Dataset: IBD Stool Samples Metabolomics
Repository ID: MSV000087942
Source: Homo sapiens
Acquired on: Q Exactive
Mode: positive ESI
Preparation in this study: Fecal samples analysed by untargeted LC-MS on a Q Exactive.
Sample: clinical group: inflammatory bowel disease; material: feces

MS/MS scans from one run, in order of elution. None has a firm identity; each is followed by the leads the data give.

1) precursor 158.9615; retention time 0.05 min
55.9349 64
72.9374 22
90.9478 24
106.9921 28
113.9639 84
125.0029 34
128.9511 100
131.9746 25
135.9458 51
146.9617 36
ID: Reads as inorganic or metal-containing ion.

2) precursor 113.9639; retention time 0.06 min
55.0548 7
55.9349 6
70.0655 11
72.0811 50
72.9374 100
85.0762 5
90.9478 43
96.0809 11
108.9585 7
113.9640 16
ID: Likely iron adduct ion: FeC2H4NO+. This scan alone may not settle the call.

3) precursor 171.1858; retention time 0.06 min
72.0811 12 C4H10N+ (loss of C6H13N)
100.1122 100 C6H14N+ (loss of C4H9N)
101.1155 6
107.9506 6
125.9612 7
130.9669 24
142.1468 18
148.9773 33
149.9406 7
171.1858 10 C10H23N2+ (precursor)
ID: C10H23N2+; most likely C10H22N2 as [M+H]+. No structure assigned.
Chance of each structure for C10H22N2 [M+H]+: 0.17 N,N,N',N'-tetraethylethene-1,2-diamine, CCN(C=CN(CC)CC)CC; 0.83 other

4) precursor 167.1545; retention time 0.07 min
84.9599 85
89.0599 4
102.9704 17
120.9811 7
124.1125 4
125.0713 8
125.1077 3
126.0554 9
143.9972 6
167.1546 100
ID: Tentative composition C10H19N2+. The call may need more than this one scan. Some main peaks are unassigned, so the spectrum may be mixed.

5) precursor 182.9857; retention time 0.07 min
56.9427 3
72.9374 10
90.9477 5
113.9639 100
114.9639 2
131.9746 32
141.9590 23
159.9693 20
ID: Reads as inorganic or metal-containing ion.

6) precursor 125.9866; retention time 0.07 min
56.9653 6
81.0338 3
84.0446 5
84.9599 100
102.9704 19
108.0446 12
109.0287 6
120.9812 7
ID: Likely calcium adduct ion: CaC3H4NO2+.

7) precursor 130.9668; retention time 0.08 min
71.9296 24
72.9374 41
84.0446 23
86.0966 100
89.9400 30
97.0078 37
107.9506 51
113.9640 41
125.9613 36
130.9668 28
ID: Likely iron adduct ion: FeC2H5NO2+.

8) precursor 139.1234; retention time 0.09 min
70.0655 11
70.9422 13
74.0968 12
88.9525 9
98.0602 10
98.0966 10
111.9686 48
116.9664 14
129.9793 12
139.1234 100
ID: Tentative composition C8H15N2+. The call may need more than this one scan.

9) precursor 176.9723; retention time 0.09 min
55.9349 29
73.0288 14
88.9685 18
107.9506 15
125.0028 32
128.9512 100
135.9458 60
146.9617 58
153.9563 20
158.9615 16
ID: Reads as inorganic or metal-containing ion.

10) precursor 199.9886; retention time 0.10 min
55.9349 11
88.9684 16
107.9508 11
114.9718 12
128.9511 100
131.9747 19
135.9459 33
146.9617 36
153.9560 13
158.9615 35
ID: Reads as inorganic or metal-containing ion.

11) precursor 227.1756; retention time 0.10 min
55.0547 7 C4H7+
90.9767 46
100.1122 100 C6H14N+
101.1156 8
128.9511 8
163.9403 25
167.0705 9
186.9567 8
209.1654 27 C12H21N2O+ (loss of H2O)
227.1756 50 C12H23N2O2+ (precursor)
ID: Tentative composition C12H23N2O2+.
Chance of each structure for C12H22N2O2 [M+H]+: 0.24 1,8-diazacyclotetradecane-2,7-dione, O=C1CCCCC(=O)NCCCCCCN1; 0.76 other

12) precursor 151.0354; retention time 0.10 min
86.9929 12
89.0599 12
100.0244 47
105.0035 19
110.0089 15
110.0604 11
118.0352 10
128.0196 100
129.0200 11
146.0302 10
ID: Likely magnesium adduct ion: MgC5H7N2O2+.

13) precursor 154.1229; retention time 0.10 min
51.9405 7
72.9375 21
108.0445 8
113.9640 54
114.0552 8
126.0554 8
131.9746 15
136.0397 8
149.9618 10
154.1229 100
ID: Tentative composition C9H16NO+. This scan alone may not settle the call.

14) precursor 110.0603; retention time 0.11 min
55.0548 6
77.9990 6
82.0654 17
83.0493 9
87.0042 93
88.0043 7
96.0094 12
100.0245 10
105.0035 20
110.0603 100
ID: Tentative composition C6H8NO+. This scan alone may not settle the call. Some main peaks are unassigned, so the spectrum may be mixed.

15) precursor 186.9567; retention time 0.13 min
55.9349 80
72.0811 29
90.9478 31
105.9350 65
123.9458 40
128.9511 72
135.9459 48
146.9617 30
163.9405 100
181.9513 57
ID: Reads as inorganic or metal-containing ion.

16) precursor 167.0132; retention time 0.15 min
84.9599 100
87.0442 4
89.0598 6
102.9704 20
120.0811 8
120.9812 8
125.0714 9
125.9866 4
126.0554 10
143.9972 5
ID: Likely calcium adduct ion: CaC5H7N2O2+.

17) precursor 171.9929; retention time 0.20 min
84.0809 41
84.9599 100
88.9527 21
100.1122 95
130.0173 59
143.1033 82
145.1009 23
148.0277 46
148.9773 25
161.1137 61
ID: Reads as inorganic or metal-containing ion. This scan alone may not settle the call.

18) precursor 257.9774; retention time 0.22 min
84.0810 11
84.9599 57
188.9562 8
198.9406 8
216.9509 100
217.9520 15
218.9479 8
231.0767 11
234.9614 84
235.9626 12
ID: Reads as inorganic or metal-containing ion.

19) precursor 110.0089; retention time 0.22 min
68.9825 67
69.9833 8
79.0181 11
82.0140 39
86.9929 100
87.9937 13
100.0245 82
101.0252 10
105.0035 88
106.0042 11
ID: Likely magnesium adduct ion: MgC3H4NO2+.

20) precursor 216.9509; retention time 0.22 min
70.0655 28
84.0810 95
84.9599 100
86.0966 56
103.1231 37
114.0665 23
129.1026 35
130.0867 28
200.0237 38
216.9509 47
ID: Unknown.

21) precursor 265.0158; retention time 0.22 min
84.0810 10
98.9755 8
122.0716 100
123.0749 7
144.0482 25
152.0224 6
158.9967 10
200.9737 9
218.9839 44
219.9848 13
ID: Unassigned.

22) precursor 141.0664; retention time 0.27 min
81.0450 20 C4H5N2+ (loss of C2H4O2)
95.0605 11 C5H7N2+ (loss of CH2O2)
113.9640 2
123.0556 100 C6H7N2O+ (loss of H2O)
124.0590 7
141.0663 20 C6H9N2O2+ (precursor)
ID: Tentatively imidazole propionate, O=C(O)CCc1c[nH]cn1 (C6H8N2O2, [M+H]+). Class: Azoles.
Chance of each structure for C6H8N2O2 [M+H]+: 0.53 imidazole propionate, O=C(O)CCc1c[nH]cn1; 0.05 2-(1,2-dihydropyrazin-2-yl)acetic acid, O=C(O)CC1C=NC=CN1; 0.42 other

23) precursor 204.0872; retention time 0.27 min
84.0446 38 C4H6NO+
114.0553 25 C5H8NO2+ (loss of C3H6O3)
130.0503 37 C5H8NO3+ (loss of C3H6O2)
138.0555 8 C7H8NO2+ (loss of CH6O3)
140.0711 16 C7H10NO2+ (loss of CH2O2 + H2O)
142.0503 34 C6H8NO3+ (loss of C2H6O2)
168.0658 7 C8H10NO3+ (loss of 2 H2O)
186.0766 100 C8H12NO4+ (loss of H2O)
187.0800 9
204.0872 12 C8H14NO5+ (precursor)
ID: C8H14NO5+; most likely C8H13NO5 as [M+H]+. No structure assigned. Class: Carboxylic acids and derivatives.

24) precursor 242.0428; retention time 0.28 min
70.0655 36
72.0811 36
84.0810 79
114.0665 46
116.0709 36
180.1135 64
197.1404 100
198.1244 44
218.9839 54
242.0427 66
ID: By mass alone: 116.0709 C5H10NO2+, 114.0665 C4H8N3O+, 84.0810 C5H10N+, 72.0811 C4H10N+, 70.0655 C4H8N+. Possible markers: 84.0810 (lysine or pipecolate immonium), 70.0655 (proline immonium).

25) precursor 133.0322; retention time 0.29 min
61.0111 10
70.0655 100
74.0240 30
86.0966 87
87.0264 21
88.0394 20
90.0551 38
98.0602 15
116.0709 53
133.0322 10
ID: Neutral losses: CH2O2 to 87.0264.

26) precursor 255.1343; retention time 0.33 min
84.0810 100 C5H10N+
110.0715 39
121.0651 29 C8H9O+
124.0397 52 C6H6NO2+
126.0554 43 C6H8NO2+
130.0867 39 C6H12NO2+
142.0979 30
155.0817 35 C7H11N2O2+
210.1129 34 C11H16NO3+ (loss of CH3NO)
255.1340 99 C12H19N2O4+ (precursor)
ID: Tentative composition C12H19N2O4+. Class: Carboxylic acids and derivatives.
Chance of each structure for C12H18N2O4 [M+H]+: 0.10 Pyridosine, Cc1cc(=O)c(O)cn1CCCCC(N)C(=O)O; 0.90 other

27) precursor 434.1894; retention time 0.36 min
70.0655 12 C4H8N+
72.0811 27 C4H10N+
112.0395 7 C5H6NO2+
112.1123 7 C7H14N+
127.0869 21 C6H11N2O+
169.0974 52 C8H13N2O2+
201.0698 32
323.1573 13 C12H27N4O2S2+
416.1789 7 C17H30N5O3S2+ (loss of H2O)
434.1895 100 C17H32N5O4S2+ (precursor)
ID: C17H32N5O4S2+; most likely C17H31N5O4S2 as [M+H]+. No structure assigned. Class: Carboxylic acids and derivatives.

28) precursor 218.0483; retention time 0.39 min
72.0811 43 C4H10N+
74.0604 53 C3H8NO+
84.0810 21 C5H10N+
85.0286 20 C4H5O2+
118.0865 12 C5H12NO2+ (loss of C3O2S)
121.0651 100 C8H9O+ (loss of H3NO3S)
130.0867 12 C6H12NO2+ (loss of C2O2S)
173.1288 10
201.0223 52 C8H9O4S+ (loss of NH3)
218.0485 12 C8H12NO4S+ (precursor)
ID: Tentatively Tyramine O-sulfate, NCCc1ccc(OS(=O)(=O)O)cc1 (C8H11NO4S, [M+H]+). Class: Organic sulfuric acids and derivatives.
Chance of each structure for C8H11NO4S [M+H]+: 0.62 Tyramine O-sulfate, NCCc1ccc(OS(=O)(=O)O)cc1; 0.38 other

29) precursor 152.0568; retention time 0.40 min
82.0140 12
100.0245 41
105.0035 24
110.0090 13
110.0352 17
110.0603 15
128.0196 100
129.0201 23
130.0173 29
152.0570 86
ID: Tentative composition C5H6N5O+. Some main peaks are unassigned, so the spectrum may be mixed.

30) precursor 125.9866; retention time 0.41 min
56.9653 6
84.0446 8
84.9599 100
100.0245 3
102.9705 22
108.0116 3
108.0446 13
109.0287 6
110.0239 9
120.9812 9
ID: Likely calcium adduct ion: CaC3H4NO2+.
